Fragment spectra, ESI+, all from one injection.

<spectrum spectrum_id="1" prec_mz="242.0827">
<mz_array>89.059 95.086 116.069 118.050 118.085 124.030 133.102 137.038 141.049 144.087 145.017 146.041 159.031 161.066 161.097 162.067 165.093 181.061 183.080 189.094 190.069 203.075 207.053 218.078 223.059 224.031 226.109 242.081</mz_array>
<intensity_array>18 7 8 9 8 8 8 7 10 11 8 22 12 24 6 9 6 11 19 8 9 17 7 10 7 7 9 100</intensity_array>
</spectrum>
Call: Composition C9H17NNaO3S+; not identified further. Another ion of the same compound would help confirm this. Observed at 161 s.

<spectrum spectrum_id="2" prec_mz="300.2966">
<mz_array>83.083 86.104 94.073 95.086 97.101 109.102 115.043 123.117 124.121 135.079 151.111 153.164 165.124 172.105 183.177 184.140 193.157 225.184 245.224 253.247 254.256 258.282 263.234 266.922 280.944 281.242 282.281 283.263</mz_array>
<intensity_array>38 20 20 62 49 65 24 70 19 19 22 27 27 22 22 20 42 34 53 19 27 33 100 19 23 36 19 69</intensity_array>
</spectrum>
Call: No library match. No formula scored well. Neutral losses: C2H6O to 254.256. Low-mass fragments fit 95.086 C7H11+. Observed at 404 s.

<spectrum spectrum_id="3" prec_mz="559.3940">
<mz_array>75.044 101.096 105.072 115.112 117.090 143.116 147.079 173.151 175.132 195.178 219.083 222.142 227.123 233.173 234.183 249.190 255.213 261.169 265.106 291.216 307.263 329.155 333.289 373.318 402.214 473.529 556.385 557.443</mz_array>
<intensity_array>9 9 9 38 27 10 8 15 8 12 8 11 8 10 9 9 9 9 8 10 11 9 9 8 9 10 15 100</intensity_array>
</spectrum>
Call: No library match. No formula scored well. Low-mass fragments fit 115.112 C7H15O+, 101.096 C6H13O+, 75.044 C3H7O2+. Observed at 513 s.

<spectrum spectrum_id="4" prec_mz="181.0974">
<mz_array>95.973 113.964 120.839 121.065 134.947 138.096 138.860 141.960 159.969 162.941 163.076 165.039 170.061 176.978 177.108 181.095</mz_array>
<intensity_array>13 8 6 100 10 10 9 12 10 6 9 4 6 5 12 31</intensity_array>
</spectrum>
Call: Tentative composition C9H13N2O2+. Observed at 93 s.
Peak assignments: m/z 181.095 precursor; m/z 121.065 C8H9O+ (CH4N2O lost)

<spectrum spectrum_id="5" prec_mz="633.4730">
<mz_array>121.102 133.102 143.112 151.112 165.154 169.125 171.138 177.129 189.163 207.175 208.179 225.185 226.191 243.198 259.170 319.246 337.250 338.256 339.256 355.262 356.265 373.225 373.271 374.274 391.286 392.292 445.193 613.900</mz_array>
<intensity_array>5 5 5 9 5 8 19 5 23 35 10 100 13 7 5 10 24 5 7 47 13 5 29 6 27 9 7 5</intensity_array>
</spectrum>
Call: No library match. No formula scored well. Low-mass fragments fit 171.138 C10H19O2+, 151.112 C10H15O+. Observed at 301 s.

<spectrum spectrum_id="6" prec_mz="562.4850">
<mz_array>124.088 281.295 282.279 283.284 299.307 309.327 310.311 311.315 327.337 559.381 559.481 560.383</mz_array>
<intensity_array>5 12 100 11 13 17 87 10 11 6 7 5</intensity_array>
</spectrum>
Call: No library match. Candidate ion formulas, none certain: C35H64NO4+, score 0.33. Observed at 540 s.

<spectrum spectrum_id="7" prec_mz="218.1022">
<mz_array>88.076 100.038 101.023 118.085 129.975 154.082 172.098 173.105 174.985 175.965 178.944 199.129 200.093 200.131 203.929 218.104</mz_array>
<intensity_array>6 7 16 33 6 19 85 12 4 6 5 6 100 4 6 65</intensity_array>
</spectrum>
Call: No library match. No formula scored well. Neutral losses: H2O to 200.093, CH2O2 to 172.098. Observed at 108 s.

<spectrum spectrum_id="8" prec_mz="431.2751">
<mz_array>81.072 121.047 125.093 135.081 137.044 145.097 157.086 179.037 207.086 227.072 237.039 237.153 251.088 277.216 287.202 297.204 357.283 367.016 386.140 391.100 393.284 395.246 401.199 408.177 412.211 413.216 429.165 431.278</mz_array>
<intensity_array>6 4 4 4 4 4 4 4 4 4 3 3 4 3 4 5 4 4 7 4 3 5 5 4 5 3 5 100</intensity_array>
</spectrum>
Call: Tentative composition C24H40NaO5+. Another ion of the same compound would help confirm this. Observed at 282 s.

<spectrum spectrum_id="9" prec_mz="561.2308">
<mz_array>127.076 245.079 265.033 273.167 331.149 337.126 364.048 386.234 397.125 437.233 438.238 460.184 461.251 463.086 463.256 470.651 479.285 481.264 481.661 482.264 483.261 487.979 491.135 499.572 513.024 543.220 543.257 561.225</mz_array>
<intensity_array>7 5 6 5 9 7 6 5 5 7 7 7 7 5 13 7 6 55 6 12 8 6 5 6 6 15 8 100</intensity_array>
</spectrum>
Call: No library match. No formula scored well. Neutral losses: H2O to 543.220, HPO3 to 481.264. Observed at 147 s.

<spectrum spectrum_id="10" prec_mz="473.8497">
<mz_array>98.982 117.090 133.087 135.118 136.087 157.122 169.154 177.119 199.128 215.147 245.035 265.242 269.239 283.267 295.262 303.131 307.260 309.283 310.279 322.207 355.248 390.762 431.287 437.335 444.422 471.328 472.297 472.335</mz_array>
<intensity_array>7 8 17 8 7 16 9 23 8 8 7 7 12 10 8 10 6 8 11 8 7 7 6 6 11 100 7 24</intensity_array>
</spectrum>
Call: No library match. No formula scored well. Low-mass fragments fit 157.122 C9H17O2+, 136.087 C7H10N3+, 133.087 C6H13O3+. Observed at 447 s.

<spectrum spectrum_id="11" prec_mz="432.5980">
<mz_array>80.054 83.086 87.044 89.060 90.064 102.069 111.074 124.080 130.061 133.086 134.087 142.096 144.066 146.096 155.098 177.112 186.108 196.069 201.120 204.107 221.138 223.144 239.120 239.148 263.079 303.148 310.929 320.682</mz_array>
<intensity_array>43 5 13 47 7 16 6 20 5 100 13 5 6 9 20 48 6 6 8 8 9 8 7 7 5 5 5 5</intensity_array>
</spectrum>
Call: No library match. No formula scored well. Low-mass fragments fit 146.096 C10H12N+, 144.066 C6H10NO3+, 133.086 C6H13O3+, 89.060 C4H9O2+, 87.044 C4H7O2+, 83.086 C6H11+. Observed at 220 s.

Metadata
Organism or sample type: Homo sapiens
MS platform: maXis
Study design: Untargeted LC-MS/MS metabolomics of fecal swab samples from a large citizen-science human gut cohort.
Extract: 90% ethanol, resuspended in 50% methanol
Clinical group: unhealthy (not otherwise specified)
Material: feces
Study: AmericanGut3K dataset
Accession: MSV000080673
